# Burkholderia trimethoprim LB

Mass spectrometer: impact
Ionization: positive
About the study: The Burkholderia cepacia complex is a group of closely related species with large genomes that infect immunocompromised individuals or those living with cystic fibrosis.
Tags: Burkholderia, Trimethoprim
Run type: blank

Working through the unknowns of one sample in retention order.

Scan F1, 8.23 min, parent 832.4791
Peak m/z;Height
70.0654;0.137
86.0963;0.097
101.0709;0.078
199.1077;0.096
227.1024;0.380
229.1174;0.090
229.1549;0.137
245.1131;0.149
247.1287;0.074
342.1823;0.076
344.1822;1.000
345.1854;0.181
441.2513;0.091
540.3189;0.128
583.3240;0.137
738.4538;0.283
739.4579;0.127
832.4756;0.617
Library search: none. Formula: undetermined. Low-mass fragments fit 101.0709 C4H9N2O+, 86.0963 C5H12N+, 70.0654 C4H8N+.

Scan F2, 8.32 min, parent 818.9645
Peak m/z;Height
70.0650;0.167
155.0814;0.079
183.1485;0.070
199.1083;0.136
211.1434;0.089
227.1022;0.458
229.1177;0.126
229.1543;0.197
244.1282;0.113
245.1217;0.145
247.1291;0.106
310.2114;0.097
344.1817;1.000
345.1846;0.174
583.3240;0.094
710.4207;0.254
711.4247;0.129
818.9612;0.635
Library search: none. Formula: undetermined. Low-mass fragments fit 155.0814 C7H11N2O2+, 70.0650 C4H8N+.

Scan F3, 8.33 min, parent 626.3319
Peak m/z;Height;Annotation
70.0649;0.602;C4H8N+
86.0964;0.106;C5H12N+
116.0704;0.350;C5H10NO2+
183.1494;0.698;
184.1523;0.090;
188.0457;0.396;C9H6N3O2+
206.0555;0.116;C9H8N3O3+
211.1436;0.459;C11H19N2O2+
229.1546;0.227;C11H21N2O3+
273.1343;1.000;C14H17N4O2+
274.1378;0.186;
301.1291;0.240;
326.2073;0.784;
327.2107;0.156;
398.1816;0.204;C20H24N5O4+
511.2659;0.354;C26H35N6O5+
512.2662;0.099;C30H34N5O3+
626.3281;0.220;precursor
Ion C31H44N7O7+, likely [M+H]+ of C31H43N7O7; structure open.

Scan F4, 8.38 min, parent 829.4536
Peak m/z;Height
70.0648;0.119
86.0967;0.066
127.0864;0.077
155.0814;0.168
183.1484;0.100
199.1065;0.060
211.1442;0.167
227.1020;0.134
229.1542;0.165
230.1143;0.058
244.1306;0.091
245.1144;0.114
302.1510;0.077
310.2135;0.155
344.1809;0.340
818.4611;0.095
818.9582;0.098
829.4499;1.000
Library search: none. Formula: undetermined. Low-mass fragments fit 155.0814 C7H11N2O2+, 127.0864 C6H11N2O+, 86.0967 C5H12N+, 70.0648 C4H8N+.

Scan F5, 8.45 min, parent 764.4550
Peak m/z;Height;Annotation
70.0648;0.178;C4H8N+
86.0963;0.073;C5H12N+
116.0702;0.051;C5H10NO2+
147.0762;0.058;C5H11N2O3+
169.1334;0.070;C9H17N2O+
197.1289;0.060;C10H17N2O2+
229.1539;0.173;C11H21N2O3+
244.1293;1.000;
245.1320;0.159;
422.2655;0.054;
440.2488;0.126;
764.4531;0.216;precursor
Tentative composition C37H62N7O10+.

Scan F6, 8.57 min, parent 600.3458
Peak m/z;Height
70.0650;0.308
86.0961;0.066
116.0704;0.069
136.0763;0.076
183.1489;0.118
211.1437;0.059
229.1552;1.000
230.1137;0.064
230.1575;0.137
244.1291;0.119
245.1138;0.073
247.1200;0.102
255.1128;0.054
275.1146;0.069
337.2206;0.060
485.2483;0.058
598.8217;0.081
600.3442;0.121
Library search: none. Formula: undetermined. Low-mass fragments fit 116.0704 C5H10NO2+, 86.0961 C5H12N+, 70.0650 C4H8N+.

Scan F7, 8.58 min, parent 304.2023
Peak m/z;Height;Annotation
190.0973;0.075;C10H12N3O+
208.1443;0.053;C11H18N3O+ (C6H8O lost)
218.0927;0.123;C11H12N3O2+ (C6H14 lost)
219.1002;0.128;C11H13N3O2+•
248.1395;1.000;C13H18N3O2+ (C4H8 lost)
249.1426;0.139;
275.1635;0.054;
304.2017;0.979;precursor
Ion C17H26N3O2+, likely [M+H]+ of C17H25N3O2; structure open.

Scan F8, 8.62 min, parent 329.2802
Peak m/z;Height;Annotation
84.0807;0.949;C5H10N+
85.0843;0.051;
95.0857;0.048;C7H11+
129.1019;0.278;C6H13N2O+
130.0862;0.328;C6H12NO2+
147.1129;0.124;C6H15N2O2+
311.2690;0.040;C18H35N2O2+ (H2O lost)
329.2798;1.000;precursor
[M+H]+ of C18H36N2O3; a weak lead is Lauroyl Lysine, CCCCCCCCCCCC(=O)NCCCCC(N)C(=O)O or something close to it. Likely class: Carboxylic acids and derivatives.
Possible structures for C18H36N2O3 [M+H]+ (probability): Lauroyl Lysine, CCCCCCCCCCCC(=O)NCCCCC(N)C(=O)O 63%; Lys-C12:0, CCCCCCCCCCCC(=O)NC(CCCCN)C(=O)O 10%; other 27%

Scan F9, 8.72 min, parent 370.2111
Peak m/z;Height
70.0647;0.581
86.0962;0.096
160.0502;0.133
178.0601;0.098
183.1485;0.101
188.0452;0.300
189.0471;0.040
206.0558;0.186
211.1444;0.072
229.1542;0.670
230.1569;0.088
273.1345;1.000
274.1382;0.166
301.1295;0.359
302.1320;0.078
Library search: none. Formula: undetermined. Low-mass fragments fit 86.0962 C5H12N+, 70.0647 C4H8N+.

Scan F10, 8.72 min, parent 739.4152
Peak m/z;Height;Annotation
70.0651;0.161;C4H8N+
183.1489;0.193;
188.0459;0.044;C9H6N3O2+
211.1441;0.102;C11H19N2O2+
229.1545;1.000;C11H21N2O3+
230.1581;0.114;
273.1345;0.801;C14H17N4O2+
274.1375;0.118;
301.1290;0.508;
302.1325;0.075;
398.1824;0.109;
439.2914;0.234;
440.2946;0.056;
511.2658;0.313;C26H35N6O5+
512.2690;0.106;
739.4129;0.197;precursor
Ion C37H55N8O8+, likely [M+H]+ of C37H54N8O8; structure open. Likely class: Carboxylic acids and derivatives.

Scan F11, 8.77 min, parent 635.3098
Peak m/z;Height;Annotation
70.0650;1.000;C4H8N+
116.0707;0.335;C5H10NO2+
136.0756;0.082;C8H10NO+
229.1541;0.078;C11H21N2O3+
232.1326;0.062;C14H18NO2+
233.1291;0.198;C13H17N2O2+
261.1222;0.058;C14H17N2O3+
357.1812;0.665;C20H25N2O4+
358.1830;0.143;
376.1860;0.110;C19H26N3O5+
520.2437;0.411;C29H34N3O6+
521.2470;0.151;
635.3073;0.219;precursor
Ion C34H43N4O8+, likely [M+H]+ of C34H42N4O8; structure open.

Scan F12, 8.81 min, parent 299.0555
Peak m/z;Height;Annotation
123.0075;0.063;
145.0284;0.090;C9H5O2+
181.0133;0.215;C8H5O5+
224.0473;0.050;
225.0540;0.059;C14H9O3+ (C2H2O3 lost)
253.0489;0.068;C15H9O4+ (CH2O2 lost)
254.0572;0.054;
271.0584;0.055;
281.0431;0.053;C16H9O5+ (H2O lost)
282.0524;0.861;C16H10O5+•
283.0548;0.217;
297.0751;0.895;
299.0548;1.000;precursor
Ion C16H11O6+, likely [M+H]+ of C16H10O6; structure open.
Possible structures for C16H10O6 [M+H]+ (probability): Irisone B, O=c1c(-c2ccccc2O)coc2cc3c(c(O)c12)OCO3 27%; Irilone, O=c1c(-c2ccc(O)cc2)coc2cc3c(c(O)c12)OCO3 10%; O=c1cc(-c2ccccc2O)oc2cc3c(c(O)c12)OCO3 (in silico) 6%; other 57%

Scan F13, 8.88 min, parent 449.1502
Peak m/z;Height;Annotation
83.0489;0.385;C5H7O+
91.0534;0.055;C7H7+
98.9858;0.045;
129.1019;0.048;
141.0712;0.053;
147.1175;0.071;C11H15+
151.0158;0.108;C4H8O4P+
163.0156;0.253;C5H8O4P+
175.0150;0.125;C6H8O4P+
227.0457;0.052;C10H12O4P+
239.0472;0.040;C11H12O4P+
260.9911;0.056;C5H11O8P2+
337.0238;0.574;C11H15O8P2+
338.0299;0.072;
393.0868;1.000;C15H23O8P2+ (C4H8 lost)
394.0898;0.171;
449.1490;0.281;precursor
Tentatively CC(C)(C)c1ccc(OP2(=O)OCC3(COP(=O)(O)OC3)CO2)c(C(C)(C)C)c1 (C19H30O8P2, [M+H]+).
Possible structures for C19H30O8P2 [M+H]+ (probability): CC(C)(C)c1ccc(OP2(=O)OCC3(COP(=O)(O)OC3)CO2)c(C(C)(C)C)c1 55%; other 45%

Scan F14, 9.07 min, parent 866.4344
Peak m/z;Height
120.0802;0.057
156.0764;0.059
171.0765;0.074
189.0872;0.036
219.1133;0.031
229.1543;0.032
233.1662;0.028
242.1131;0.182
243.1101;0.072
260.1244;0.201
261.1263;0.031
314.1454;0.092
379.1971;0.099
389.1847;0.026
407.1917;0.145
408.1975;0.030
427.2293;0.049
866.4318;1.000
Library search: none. Formula: undetermined. Low-mass fragments fit 171.0765 C7H11N2O3+, 156.0764 C6H10N3O2+.

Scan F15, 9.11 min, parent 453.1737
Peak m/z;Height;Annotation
70.0649;0.014;
195.0626;0.122;C8H12NaO4+
281.0997;0.186;C12H18NaO6+
282.1044;0.022;
367.1367;0.064;C16H24NaO8+ (C4H6O2 lost)
453.1728;1.000;precursor
Tentatively CC1CC(=O)OC(C)CC(=O)OC(C)CC(=O)OC(C)CC(=O)OC(C)CC(=O)O1 (C20H30O10, [M+Na]+). Likely class: Carboxylic acids and derivatives.
Possible structures for C20H30O10 [M+Na]+ (probability): CC1CC(=O)OC(C)CC(=O)OC(C)CC(=O)OC(C)CC(=O)OC(C)CC(=O)O1 51%; CCC1OC(=O)C(CC)OC(=O)C(CC)OC(=O)C(CC)OC(=O)C(CC)OC1=O 4%; other 45%

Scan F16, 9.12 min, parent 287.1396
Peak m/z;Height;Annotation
110.0712;0.070;
116.0704;0.039;C5H10NO2+
118.0653;0.055;C8H8N+
130.0647;0.058;C9H8N+
199.0859;0.078;C12H11N2O+ (C4H8O2 lost)
200.0919;0.052;
229.1344;0.049;
245.0922;0.201;C13H13N2O3+ (C3H6 lost)
287.1384;1.000;precursor
Tentative composition C16H19N2O3+.

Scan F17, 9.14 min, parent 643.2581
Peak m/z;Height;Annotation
70.0654;0.022;
195.0628;0.214;C8H12NaO4+
213.0732;0.094;C8H14NaO5+
281.0998;0.535;C12H18NaO6+
282.1025;0.067;
299.1100;0.182;C12H20NaO7+
367.1365;0.354;C16H24NaO8+
368.1397;0.051;
385.1472;0.142;C16H26NaO9+
386.1494;0.023;
453.1727;0.138;C20H30NaO10+
454.1756;0.023;
471.1842;0.059;
539.2104;0.043;
557.2198;0.031;C24H38NaO13+ (C4H6O2 lost)
643.2572;1.000;precursor
Likely CC(O)CC(=O)OC(C)CC(=O)OC(C)CC(=O)OC(C)CC(=O)OC(C)CC(=O)OC(C)CC(=O)OC(C)CC(=O)O (C28H44O15, [M+Na]+). Likely class: Carboxylic acids and derivatives.
Possible structures for C28H44O15 [M+Na]+ (probability): CC(O)CC(=O)OC(C)CC(=O)OC(C)CC(=O)OC(C)CC(=O)OC(C)CC(=O)OC(C)CC(=O)OC(C)CC(=O)O 80%; other 20%

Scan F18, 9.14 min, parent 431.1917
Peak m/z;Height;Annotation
69.0333;0.599;C4H5O+
87.0443;0.048;C4H7O2+
155.0700;1.000;C8H11O3+
156.0735;0.069;
173.0809;0.043;C8H13O4+
241.1071;0.061;C12H17O5+
429.2815;0.151;
[M+H]+ of C20H30O10; a weak lead is CC1CC(=O)OC(C)CC(=O)OC(C)CC(=O)OC(C)CC(=O)OC(C)CC(=O)O1 or something close to it.
Possible structures for C20H30O10 [M+H]+ (probability): CC1CC(=O)OC(C)CC(=O)OC(C)CC(=O)OC(C)CC(=O)OC(C)CC(=O)O1 34%; other 66%

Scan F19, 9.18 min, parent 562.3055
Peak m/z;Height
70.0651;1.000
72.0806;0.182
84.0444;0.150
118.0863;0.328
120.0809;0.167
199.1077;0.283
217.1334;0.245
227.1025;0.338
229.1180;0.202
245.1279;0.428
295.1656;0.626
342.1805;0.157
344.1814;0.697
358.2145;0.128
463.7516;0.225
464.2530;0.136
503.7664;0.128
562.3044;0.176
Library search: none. Formula: undetermined. Low-mass fragments fit 118.0863 C5H12NO2+, 84.0444 C4H6NO+, 72.0806 C4H10N+, 70.0651 C4H8N+.

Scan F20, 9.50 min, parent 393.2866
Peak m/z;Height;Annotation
209.1283;0.077;C11H17N2O2+
217.1131;0.041;
218.1287;0.048;C12H16N3O+
275.1759;0.175;C16H23N2O2+
292.2014;0.122;C16H26N3O2+
293.1880;0.091;
302.1862;0.333;C19H26O3+•
303.1898;0.046;
376.2593;1.000;C21H34N3O3+ (NH3 lost)
377.2635;0.241;
Tentatively CC(C)(C)C(=O)Nc1cc(NC(=O)C(C)(C)C)cc(NC(=O)C(C)(C)C)c1 (C21H33N3O3, [M+NH4]+).
Possible structures for C21H33N3O3 [M+NH4]+ (probability): CC(C)(C)C(=O)Nc1cc(NC(=O)C(C)(C)C)cc(NC(=O)C(C)(C)C)c1 51%; N-[3,5-bis(2-methylbutanoylamino)phenyl]-2-methylbutanamide, CCC(C)C(=O)Nc1cc(NC(=O)C(C)CC)cc(NC(=O)C(C)CC)c1 5%; other 44%

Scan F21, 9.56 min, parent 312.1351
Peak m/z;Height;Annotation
167.0601;1.000;C11H7N2+
168.0634;0.097;
181.0759;0.045;C12H9N2+
185.0708;0.466;C11H9N2O+
186.0738;0.050;
195.0548;0.143;C12H7N2O+
213.0649;0.119;C12H9N2O2+ (C5H9NO lost)
248.1178;0.114;C16H14N3+ (CH2O2 + H2O lost)
266.1285;0.458;C16H16N3O+ (CH2O2 lost)
267.1319;0.086;
312.1337;0.784;precursor
Tentatively CC(C)C(NC(=O)c1cc2c(cn1)[nH]c1ccccc12)C(=O)O (C17H17N3O3, [M+H]+).
Possible structures for C17H17N3O3 [M+H]+ (probability): CC(C)C(NC(=O)c1cc2c(cn1)[nH]c1ccccc12)C(=O)O 58%; CC(C)C(NC(=O)c1nccc2c1[nH]c1ccccc12)C(=O)O (in silico) 5%; other 37%

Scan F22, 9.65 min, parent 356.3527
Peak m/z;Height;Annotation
81.0706;0.058;C6H9+
85.0651;0.077;C5H9O+
97.0642;0.065;C6H9O+
113.0596;0.184;C6H9O2+
153.1282;0.055;C10H17O+
159.0770;0.074;
169.1223;0.122;C10H17O2+
171.1383;0.082;C10H19O2+
186.2225;0.144;C12H28N+
341.2438;0.144;
354.3369;0.311;
356.3523;1.000;precursor
Tentative composition C22H46NO2+.
Possible structures for C22H45NO2 [M+H]+ (probability): CCCCCCCCCCCCNCCCCCCCCCC(=O)O (in silico) 7%; 6-(hexadecylamino)hexanoic acid, CCCCCCCCCCCCCCCCNCCCCCC(=O)O 4%; other 89%

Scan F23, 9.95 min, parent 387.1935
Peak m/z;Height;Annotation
83.0495;0.108;C5H7O+
147.1165;0.056;C11H15+
175.0154;1.000;C6H8O4P+
176.0188;0.051;
227.0469;0.043;C10H12O4P+
231.0775;0.053;C10H16O4P+
275.0681;0.063;C11H16O6P+
331.1299;0.794;C15H24O6P+ (C4H8 lost)
332.1326;0.121;
387.1925;0.580;precursor
Tentative composition C19H32O6P+.
Possible structures for C19H31O6P [M+H]+ (probability): CC(C)(C)c1ccc(OP2(=O)OCC(CO)(CO)CO2)c(C(C)(C)C)c1 (in silico) 18%; other 82%

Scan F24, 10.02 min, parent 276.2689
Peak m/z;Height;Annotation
91.0543;1.000;C7H7+
92.0578;0.078;
124.9909;0.093;
184.2064;0.227;C12H26N+ (C7H8 lost)
276.2686;0.917;precursor
Tentative composition C19H34N+. This spectrum alone may not be enough to confirm it.
Possible structures for C19H34N [M]+ (probability): Benzyl-dimethyl-decylammonium, CCCCCCCCCC[N+](C)(C)Cc1ccccc1 34%; other 66%

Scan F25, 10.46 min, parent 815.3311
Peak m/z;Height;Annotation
195.0628;0.082;C8H12NaO4+
213.0740;0.036;C8H14NaO5+
281.1000;0.406;C12H18NaO6+
282.1033;0.050;
299.1100;0.118;C12H20NaO7+
367.1364;0.435;C16H24NaO8+
368.1406;0.065;
385.1478;0.146;
453.1734;0.328;
454.1765;0.057;
471.1833;0.158;C20H32NaO11+
539.2102;0.165;
540.2133;0.042;
557.2196;0.083;C24H38NaO13+
625.2470;0.070;
643.2591;0.038;
711.2834;0.037;
815.3301;1.000;precursor
Likely CC(O)CC(=O)OC(C)CC(=O)OC(C)CC(=O)OC(C)CC(=O)OC(C)CC(=O)OC(C)CC(=O)OC(C)CC(=O)OC(C)CC(=O)OC(C)CC(=O)O (C36H56O19, [M+Na]+).
Possible structures for C36H56O19 [M+Na]+ (probability): CC(O)CC(=O)OC(C)CC(=O)OC(C)CC(=O)OC(C)CC(=O)OC(C)CC(=O)OC(C)CC(=O)OC(C)CC(=O)OC(C)CC(=O)OC(C)CC(=O)O 79%; other 21%
